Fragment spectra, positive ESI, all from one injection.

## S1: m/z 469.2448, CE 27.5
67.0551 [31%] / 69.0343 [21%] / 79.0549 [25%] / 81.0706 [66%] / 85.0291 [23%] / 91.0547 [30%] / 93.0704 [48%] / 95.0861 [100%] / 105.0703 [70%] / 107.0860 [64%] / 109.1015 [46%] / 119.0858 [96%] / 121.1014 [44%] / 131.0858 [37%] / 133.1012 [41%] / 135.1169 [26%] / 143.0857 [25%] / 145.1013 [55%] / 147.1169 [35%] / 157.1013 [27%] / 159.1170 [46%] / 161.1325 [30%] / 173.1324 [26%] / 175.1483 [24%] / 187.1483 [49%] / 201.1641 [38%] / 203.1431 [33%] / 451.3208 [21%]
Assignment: Likely formula C24H36O9 ([M+H]+, ion C24H37O9+). (p = 0.78).
Peak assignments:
- 203.1431 = C14H19O+
- 201.1641 = C15H21+
- 187.1483 = C14H19+
- 175.1483 = C13H19+
- 173.1324 = C13H17+
- 161.1325 = C12H17+
- 159.1170 = C12H15+
- 157.1013 = C12H13+
- 147.1169 = C11H15+
- 145.1013 = C11H13+
- 143.0857 = C11H11+
- 135.1169 = C10H15+
- 133.1012 = C10H13+
- 131.0858 = C10H11+
- 121.1014 = C9H13+
- 119.0858 = C9H11+
- 109.1015 = C8H13+
- 107.0860 = C8H11+
- 105.0703 = C8H9+
- 95.0861 = C7H11+
- 93.0704 = C7H9+
- 91.0547 = C7H7+
- 85.0291 = C4H5O2+
- 81.0706 = C6H9+
- 79.0549 = C6H7+
- 69.0343 = C4H5O+
- 67.0551 = C5H7+

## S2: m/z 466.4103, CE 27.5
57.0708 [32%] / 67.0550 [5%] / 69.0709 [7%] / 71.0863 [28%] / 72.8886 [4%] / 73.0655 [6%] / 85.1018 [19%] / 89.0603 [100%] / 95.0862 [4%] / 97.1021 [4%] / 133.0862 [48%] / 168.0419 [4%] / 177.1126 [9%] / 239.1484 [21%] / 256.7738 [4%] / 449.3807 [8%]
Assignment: [M+NH4]+ of C25H52O6; a weak lead is CCCCCCCCCCCCCCCOCCOCCOCCOCCOCCO or something close to it. Class: Organooxygen compounds. (p = 0.57).
Chance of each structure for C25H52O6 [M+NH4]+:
- CCCCCCCCCCCCCCCOCCOCCOCCOCCOCCO 57%
- none of these 43%
Peak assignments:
- 97.1021 = C7H13+
- 85.1018 = C6H13+
- 73.0655 = C4H9O+
- 71.0863 = C5H11+
- 69.0709 = C5H9+
- 67.0550 = C5H7+
- 57.0708 = C4H9+

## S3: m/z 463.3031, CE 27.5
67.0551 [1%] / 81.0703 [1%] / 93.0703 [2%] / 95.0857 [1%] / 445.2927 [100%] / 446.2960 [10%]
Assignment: Losses from the precursor: H2O to 445.2927. Formula candidates: C25H44NaO6+ (76% of fragment height); C22H43N2O8+ (76% of fragment height). If right, neutral C25H44O6, [M+Na]+.

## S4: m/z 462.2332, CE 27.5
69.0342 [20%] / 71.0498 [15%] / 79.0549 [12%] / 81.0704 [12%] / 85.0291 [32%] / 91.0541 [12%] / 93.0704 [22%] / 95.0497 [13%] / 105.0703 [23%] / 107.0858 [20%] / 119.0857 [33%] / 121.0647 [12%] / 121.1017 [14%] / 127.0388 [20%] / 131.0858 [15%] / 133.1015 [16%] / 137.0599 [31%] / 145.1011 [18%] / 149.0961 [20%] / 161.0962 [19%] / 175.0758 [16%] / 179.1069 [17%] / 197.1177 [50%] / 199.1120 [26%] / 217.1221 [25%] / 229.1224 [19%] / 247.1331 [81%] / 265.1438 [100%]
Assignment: Ion formula probably C21H36NO10+. (p = 0.83).
Peak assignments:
- 265.1438 = C15H21O4+
- 247.1331 = C15H19O3+
- 229.1224 = C15H17O2+
- 217.1221 = C14H17O2+
- 199.1120 = C14H15O+
- 197.1177 = C11H17O3+
- 179.1069 = C11H15O2+
- 175.0758 = C11H11O2+
- 161.0962 = C11H13O+
- 149.0961 = C10H13O+
- 145.1011 = C11H13+
- 137.0599 = C8H9O2+
- 133.1015 = C10H13+
- 131.0858 = C10H11+
- 127.0388 = C6H7O3+
- 121.1017 = C9H13+
- 121.0647 = C8H9O+
- 119.0857 = C9H11+
- 107.0858 = C8H11+
- 105.0703 = C8H9+
- 95.0497 = C6H7O+
- 93.0704 = C7H9+
- 91.0541 = C7H7+
- 85.0291 = C4H5O2+
- 81.0704 = C6H9+
- 79.0549 = C6H7+
- 71.0498 = C4H7O+
- 69.0342 = C4H5O+

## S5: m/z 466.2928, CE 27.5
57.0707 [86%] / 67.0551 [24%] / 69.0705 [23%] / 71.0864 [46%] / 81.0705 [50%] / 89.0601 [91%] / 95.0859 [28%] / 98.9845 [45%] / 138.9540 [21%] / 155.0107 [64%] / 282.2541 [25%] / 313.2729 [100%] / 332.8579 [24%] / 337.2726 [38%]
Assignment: Ion formula probably C22H45NO7P+. Class: Glycerophospholipids. (p = 0.81).
Peak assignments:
- 155.0107 = C3H8O5P+
- 98.9845 = H4O4P+
- 95.0859 = C7H11+
- 89.0601 = C4H9O2+
- 81.0705 = C6H9+
- 71.0864 = C5H11+
- 69.0705 = C5H9+
- 67.0551 = C5H7+
- 57.0707 = C4H9+

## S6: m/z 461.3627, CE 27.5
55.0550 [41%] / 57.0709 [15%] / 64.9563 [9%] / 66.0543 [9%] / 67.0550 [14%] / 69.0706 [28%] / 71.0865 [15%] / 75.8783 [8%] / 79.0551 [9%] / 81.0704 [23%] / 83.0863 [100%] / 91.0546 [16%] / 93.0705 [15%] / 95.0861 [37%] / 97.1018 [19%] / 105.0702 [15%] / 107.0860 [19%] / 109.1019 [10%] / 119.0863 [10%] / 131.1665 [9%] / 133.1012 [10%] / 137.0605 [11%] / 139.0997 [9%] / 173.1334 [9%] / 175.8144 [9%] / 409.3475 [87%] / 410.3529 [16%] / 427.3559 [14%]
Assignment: Ion formula probably C29H49O4+. (p = 0.83).
Peak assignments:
- 173.1334 = C13H17+
- 137.0605 = C8H9O2+
- 133.1012 = C10H13+
- 119.0863 = C9H11+
- 109.1019 = C8H13+
- 107.0860 = C8H11+
- 105.0702 = C8H9+
- 97.1018 = C7H13+
- 95.0861 = C7H11+
- 93.0705 = C7H9+
- 91.0546 = C7H7+
- 83.0863 = C6H11+
- 81.0704 = C6H9+
- 79.0551 = C6H7+
- 71.0865 = C5H11+
- 69.0706 = C5H9+
- 67.0550 = C5H7+
- 57.0709 = C4H9+
- 55.0550 = C4H7+

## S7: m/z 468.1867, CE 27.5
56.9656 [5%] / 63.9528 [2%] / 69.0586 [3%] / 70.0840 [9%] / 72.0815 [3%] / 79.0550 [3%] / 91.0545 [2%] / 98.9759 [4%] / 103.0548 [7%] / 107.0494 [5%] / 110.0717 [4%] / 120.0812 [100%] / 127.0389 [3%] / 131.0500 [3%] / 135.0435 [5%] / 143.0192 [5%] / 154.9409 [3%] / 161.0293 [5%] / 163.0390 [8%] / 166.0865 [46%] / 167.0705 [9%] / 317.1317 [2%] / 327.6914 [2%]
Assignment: Small ions: 120.0812 C8H10N+, 107.0494 C7H7O+, 103.0548 C8H7+.

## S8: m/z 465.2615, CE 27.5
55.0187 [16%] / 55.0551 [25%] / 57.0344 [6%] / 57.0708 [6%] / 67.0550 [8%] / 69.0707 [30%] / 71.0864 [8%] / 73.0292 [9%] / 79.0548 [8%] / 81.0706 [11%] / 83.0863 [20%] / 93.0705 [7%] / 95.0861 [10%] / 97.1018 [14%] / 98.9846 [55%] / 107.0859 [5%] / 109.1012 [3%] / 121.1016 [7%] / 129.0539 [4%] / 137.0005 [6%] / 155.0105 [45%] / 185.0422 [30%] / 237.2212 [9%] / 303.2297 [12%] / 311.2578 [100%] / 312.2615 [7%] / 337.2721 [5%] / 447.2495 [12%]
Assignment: A weak lead: LPG 16:1, C22H43O9P, [M+H-H2O]+. (p = 0.70).
Peak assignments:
- 311.2578 = C19H35O3+
- 237.2212 = C16H29O+
- 155.0105 = C3H8O5P+
- 137.0005 = C3H6O4P+
- 121.1016 = C9H13+
- 107.0859 = C8H11+
- 98.9846 = H4O4P+
- 97.1018 = C7H13+
- 95.0861 = C7H11+
- 93.0705 = C7H9+
- 83.0863 = C6H11+
- 81.0706 = C6H9+
- 79.0548 = C6H7+
- 73.0292 = C3H5O2+
- 71.0864 = C5H11+
- 69.0707 = C5H9+
- 67.0550 = C5H7+
- 57.0708 = C4H9+
- 57.0344 = C3H5O+
- 55.0551 = C4H7+
- 55.0187 = C3H3O+

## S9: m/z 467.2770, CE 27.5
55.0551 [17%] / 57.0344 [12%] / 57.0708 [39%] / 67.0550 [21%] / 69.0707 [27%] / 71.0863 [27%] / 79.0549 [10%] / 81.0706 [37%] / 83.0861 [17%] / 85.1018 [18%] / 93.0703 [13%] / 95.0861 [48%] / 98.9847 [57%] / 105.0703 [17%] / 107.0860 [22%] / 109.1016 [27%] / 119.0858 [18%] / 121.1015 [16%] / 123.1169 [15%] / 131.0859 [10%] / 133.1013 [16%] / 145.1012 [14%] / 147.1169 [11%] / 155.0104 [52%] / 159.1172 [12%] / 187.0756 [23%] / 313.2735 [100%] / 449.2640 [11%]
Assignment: Ion formula probably C22H44O8P+. Class: Glycerophospholipids. (p = 0.81).
Peak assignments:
- 313.2735 = C19H37O3+
- 187.0756 = C12H11O2+
- 159.1172 = C12H15+
- 155.0104 = C3H8O5P+
- 147.1169 = C11H15+
- 145.1012 = C11H13+
- 133.1013 = C10H13+
- 131.0859 = C10H11+
- 123.1169 = C9H15+
- 121.1015 = C9H13+
- 119.0858 = C9H11+
- 109.1016 = C8H13+
- 107.0860 = C8H11+
- 105.0703 = C8H9+
- 98.9847 = H4O4P+
- 95.0861 = C7H11+
- 93.0703 = C7H9+
- 85.1018 = C6H13+
- 83.0861 = C6H11+
- 81.0706 = C6H9+
- 79.0549 = C6H7+
- 71.0863 = C5H11+
- 69.0707 = C5H9+
- 67.0550 = C5H7+
- 57.0708 = C4H9+
- 57.0344 = C3H5O+
- 55.0551 = C4H7+

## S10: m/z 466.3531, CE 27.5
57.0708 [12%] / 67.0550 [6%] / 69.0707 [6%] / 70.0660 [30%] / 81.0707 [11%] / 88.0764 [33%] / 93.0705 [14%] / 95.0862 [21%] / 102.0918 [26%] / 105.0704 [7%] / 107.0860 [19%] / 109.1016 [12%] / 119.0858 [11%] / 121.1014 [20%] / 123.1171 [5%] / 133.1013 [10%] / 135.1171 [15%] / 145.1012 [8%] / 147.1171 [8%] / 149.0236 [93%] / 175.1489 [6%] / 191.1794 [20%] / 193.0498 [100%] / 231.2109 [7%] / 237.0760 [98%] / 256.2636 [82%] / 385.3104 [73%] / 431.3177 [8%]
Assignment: Ion formula probably C27H48NO5+. (p = 0.85).
Peak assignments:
- 431.3177 = C27H43O4+ (H2O + NH3 lost)
- 385.3104 = C26H41O2+ (CH7NO3 lost)
- 256.2636 = C16H34NO+
- 237.0760 = C12H13O5+
- 231.2109 = C17H27+
- 193.0498 = C10H9O4+
- 191.1794 = C14H23+
- 175.1489 = C13H19+
- 149.0236 = C8H5O3+
- 147.1171 = C11H15+
- 145.1012 = C11H13+
- 135.1171 = C10H15+
- 133.1013 = C10H13+
- 123.1171 = C9H15+
- 121.1014 = C9H13+
- 119.0858 = C9H11+
- 109.1016 = C8H13+
- 107.0860 = C8H11+
- 105.0704 = C8H9+
- 102.0918 = C5H12NO+
- 95.0862 = C7H11+
- 93.0705 = C7H9+
- 88.0764 = C4H10NO+
- 81.0707 = C6H9+
- 70.0660 = C4H8N+
- 69.0707 = C5H9+
- 67.0550 = C5H7+
- 57.0708 = C4H9+

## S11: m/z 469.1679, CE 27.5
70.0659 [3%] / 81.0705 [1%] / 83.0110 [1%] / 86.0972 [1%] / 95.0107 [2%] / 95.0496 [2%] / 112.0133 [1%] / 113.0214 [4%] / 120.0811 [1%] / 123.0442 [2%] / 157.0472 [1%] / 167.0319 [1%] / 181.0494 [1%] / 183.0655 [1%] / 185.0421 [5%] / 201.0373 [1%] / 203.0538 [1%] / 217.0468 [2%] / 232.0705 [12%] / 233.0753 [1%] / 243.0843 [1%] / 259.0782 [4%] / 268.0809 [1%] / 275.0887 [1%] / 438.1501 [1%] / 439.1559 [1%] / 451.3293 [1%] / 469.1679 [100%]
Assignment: Small ions: 123.0442 C7H7O2+, 120.0811 C8H10N+, 95.0496 C6H7O+, 81.0705 C6H9+.

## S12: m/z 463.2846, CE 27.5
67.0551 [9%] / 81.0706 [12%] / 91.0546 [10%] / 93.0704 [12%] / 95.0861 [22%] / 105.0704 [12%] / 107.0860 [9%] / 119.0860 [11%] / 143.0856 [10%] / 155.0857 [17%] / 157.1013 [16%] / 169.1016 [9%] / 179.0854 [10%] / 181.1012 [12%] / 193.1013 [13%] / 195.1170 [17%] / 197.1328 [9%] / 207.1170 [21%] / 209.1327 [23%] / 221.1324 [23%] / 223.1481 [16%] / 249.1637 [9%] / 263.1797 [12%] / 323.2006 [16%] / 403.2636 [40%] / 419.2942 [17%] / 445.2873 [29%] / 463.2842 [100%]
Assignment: Ion formula probably C30H39O4+. (p = 0.59).
Peak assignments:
- 463.2842 = C30H39O4+ precursor
- 419.2942 = C29H39O2+ (CO2 lost)
- 403.2636 = C28H35O2+ (C2H4O2 lost)
- 323.2006 = C22H27O2+
- 263.1797 = C20H23+
- 249.1637 = C19H21+
- 223.1481 = C17H19+
- 221.1324 = C17H17+
- 209.1327 = C16H17+
- 207.1170 = C16H15+
- 197.1328 = C15H17+
- 195.1170 = C15H15+
- 193.1013 = C15H13+
- 181.1012 = C14H13+
- 179.0854 = C14H11+
- 169.1016 = C13H13+
- 157.1013 = C12H13+
- 155.0857 = C12H11+
- 143.0856 = C11H11+
- 119.0860 = C9H11+
- 107.0860 = C8H11+
- 105.0704 = C8H9+
- 95.0861 = C7H11+
- 93.0704 = C7H9+
- 91.0546 = C7H7+
- 81.0706 = C6H9+
- 67.0551 = C5H7+

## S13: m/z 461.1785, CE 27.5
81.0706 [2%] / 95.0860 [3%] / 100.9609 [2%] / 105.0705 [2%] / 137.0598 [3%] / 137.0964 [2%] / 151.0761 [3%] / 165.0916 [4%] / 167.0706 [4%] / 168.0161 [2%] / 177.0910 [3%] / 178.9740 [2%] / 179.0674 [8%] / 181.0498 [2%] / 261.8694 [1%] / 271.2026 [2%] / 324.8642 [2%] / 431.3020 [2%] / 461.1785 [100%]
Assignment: Ion formula probably C22H30NaO9+. (p = 0.82).
Peak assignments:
- 461.1785 = C22H30NaO9+ precursor
- 181.0498 = C9H9O4+
- 179.0674 = C8H12NaO3+
- 177.0910 = C11H13O2+
- 167.0706 = C9H11O3+
- 165.0916 = C10H13O2+
- 151.0761 = C9H11O2+
- 137.0964 = C9H13O+
- 137.0598 = C8H9O2+
- 105.0705 = C8H9+
- 95.0860 = C7H11+
- 81.0706 = C6H9+

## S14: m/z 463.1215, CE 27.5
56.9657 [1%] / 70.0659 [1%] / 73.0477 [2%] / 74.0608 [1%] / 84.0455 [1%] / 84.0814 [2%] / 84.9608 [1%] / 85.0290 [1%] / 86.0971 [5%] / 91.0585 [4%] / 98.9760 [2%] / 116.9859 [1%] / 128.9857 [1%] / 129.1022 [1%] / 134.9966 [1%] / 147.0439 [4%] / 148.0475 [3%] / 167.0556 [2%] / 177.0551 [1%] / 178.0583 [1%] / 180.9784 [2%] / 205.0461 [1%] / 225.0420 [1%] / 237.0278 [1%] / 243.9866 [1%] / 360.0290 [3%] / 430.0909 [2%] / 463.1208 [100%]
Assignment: Small ions: 129.1022 C6H13N2O+, 86.0971 C5H12N+, 85.0290 C4H5O2+, 84.0814 C5H10N+.

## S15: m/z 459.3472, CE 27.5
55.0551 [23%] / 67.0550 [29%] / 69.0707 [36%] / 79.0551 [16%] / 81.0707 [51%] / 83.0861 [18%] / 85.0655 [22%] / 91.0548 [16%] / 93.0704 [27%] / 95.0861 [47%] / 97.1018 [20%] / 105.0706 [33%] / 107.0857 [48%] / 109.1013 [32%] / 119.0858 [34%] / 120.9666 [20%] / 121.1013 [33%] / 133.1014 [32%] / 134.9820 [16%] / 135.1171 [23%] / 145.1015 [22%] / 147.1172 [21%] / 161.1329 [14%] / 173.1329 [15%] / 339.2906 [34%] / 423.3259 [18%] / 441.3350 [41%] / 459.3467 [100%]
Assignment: Likely formula C29H46O4 ([M+H]+, ion C29H47O4+). Class: Prenol lipids. (p = 0.78).
Peak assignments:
- 459.3467 = C29H47O4+ precursor
- 423.3259 = C29H43O2+ (2 H2O lost)
- 339.2906 = C21H39O3+
- 173.1329 = C13H17+
- 161.1329 = C12H17+
- 147.1172 = C11H15+
- 145.1015 = C11H13+
- 135.1171 = C10H15+
- 133.1014 = C10H13+
- 121.1013 = C9H13+
- 119.0858 = C9H11+
- 109.1013 = C8H13+
- 107.0857 = C8H11+
- 105.0706 = C8H9+
- 97.1018 = C7H13+
- 95.0861 = C7H11+
- 93.0704 = C7H9+
- 91.0548 = C7H7+
- 85.0655 = C5H9O+
- 83.0861 = C6H11+
- 81.0707 = C6H9+
- 79.0551 = C6H7+
- 69.0707 = C5H9+
- 67.0550 = C5H7+
- 55.0551 = C4H7+

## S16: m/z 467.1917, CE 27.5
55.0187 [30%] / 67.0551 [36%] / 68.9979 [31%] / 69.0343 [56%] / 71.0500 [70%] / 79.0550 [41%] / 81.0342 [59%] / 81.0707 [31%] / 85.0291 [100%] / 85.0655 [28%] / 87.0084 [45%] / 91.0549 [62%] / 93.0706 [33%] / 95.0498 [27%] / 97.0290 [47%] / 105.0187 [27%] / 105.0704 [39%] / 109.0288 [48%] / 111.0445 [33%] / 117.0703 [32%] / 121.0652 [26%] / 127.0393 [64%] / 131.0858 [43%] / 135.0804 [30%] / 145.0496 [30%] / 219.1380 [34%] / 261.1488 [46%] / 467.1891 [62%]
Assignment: Small ions: 135.0804 C9H11O+, 131.0858 C10H11+, 127.0393 C6H7O3+, 121.0652 C8H9O+, 117.0703 C9H9+, 111.0445 C6H7O2+, 109.0288 C6H5O2+, 105.0704 C8H9+, 105.0187 C3H5O4+, 97.0290 C5H5O2+, 95.0498 C6H7O+, 93.0706 C7H9+, 91.0549 C7H7+, 87.0084 C3H3O3+, 85.0655 C5H9O+, 85.0291 C4H5O2+.

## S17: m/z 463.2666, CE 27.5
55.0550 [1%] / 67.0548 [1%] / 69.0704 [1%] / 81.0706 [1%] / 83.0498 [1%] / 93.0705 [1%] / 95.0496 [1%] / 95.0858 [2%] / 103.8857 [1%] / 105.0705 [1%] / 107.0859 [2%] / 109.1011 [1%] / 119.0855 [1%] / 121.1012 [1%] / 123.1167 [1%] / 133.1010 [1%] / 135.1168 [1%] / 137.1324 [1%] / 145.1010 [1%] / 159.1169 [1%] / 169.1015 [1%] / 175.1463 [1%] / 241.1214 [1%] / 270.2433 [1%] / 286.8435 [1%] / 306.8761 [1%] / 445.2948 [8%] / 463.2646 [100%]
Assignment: Small ions: 169.1015 C13H13+, 159.1169 C12H15+, 137.1324 C10H17+, 135.1168 C10H15+, 133.1010 C10H13+, 123.1167 C9H15+, 121.1012 C9H13+, 119.0855 C9H11+, 109.1011 C8H13+, 107.0859 C8H11+, 105.0705 C8H9+, 95.0858 C7H11+, 95.0496 C6H7O+, 93.0705 C7H9+, 83.0498 C5H7O+, 81.0706 C6H9+, 69.0704 C5H9+, 67.0548 C5H7+.

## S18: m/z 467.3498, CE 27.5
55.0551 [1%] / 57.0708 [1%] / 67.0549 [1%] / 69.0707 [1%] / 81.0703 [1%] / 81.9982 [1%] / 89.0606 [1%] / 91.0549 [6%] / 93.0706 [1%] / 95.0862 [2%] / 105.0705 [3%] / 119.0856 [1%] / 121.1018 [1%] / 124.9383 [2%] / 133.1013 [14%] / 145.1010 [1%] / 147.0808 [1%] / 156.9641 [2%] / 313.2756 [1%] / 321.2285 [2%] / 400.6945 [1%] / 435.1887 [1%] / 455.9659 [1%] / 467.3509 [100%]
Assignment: Ion formula probably C29H48NaO3+. (p = 0.72).
Chance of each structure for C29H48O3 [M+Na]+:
- CC(=O)OC1CCC2(C)C(C1)C(=O)CC1C2CCC2(C)C(C(C)CCCC(C)C)CCC12 16%
- CC(=O)OC1CCC2(C)C(CC(=O)C3C2CCC2(C)C(C(C)CCCC(C)C)CCC32)C1 13%
- b-hydroxy-4b-methyl-5a-cholest-7-ene-4a-carboxylate, CC(C)CCCC(C)C1CCC2C3=CCC4C(C)(CCC(O)C4(C)C(=O)O)C3CCC21C 6%
- none of these 65%
Peak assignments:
- 467.3509 = C29H48NaO3+ precursor
- 147.0808 = C10H11O+
- 145.1010 = C11H13+
- 133.1013 = C10H13+
- 121.1018 = C9H13+
- 119.0856 = C9H11+
- 105.0705 = C8H9+
- 95.0862 = C7H11+
- 93.0706 = C7H9+
- 91.0549 = C7H7+
- 81.0703 = C6H9+
- 69.0707 = C5H9+
- 67.0549 = C5H7+
- 57.0708 = C4H9+
- 55.0551 = C4H7+

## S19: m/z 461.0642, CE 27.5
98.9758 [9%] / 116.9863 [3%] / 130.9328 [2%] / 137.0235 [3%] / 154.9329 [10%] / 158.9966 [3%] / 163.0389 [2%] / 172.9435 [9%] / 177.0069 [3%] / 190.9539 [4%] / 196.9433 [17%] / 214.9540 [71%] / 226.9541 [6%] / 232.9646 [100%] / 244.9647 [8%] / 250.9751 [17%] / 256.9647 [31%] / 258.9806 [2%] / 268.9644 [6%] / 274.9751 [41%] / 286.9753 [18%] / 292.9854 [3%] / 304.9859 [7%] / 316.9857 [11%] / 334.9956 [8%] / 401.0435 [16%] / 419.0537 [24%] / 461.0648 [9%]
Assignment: Likely inorganic or metal-containing ion. (p = 0.65).

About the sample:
Organism listed for the study: Platycodon grandiflorus
MS platform: Q Exactive
Study: Reference metabolome of Platycodon grandiflorus, several tissues, redundant spectra removed
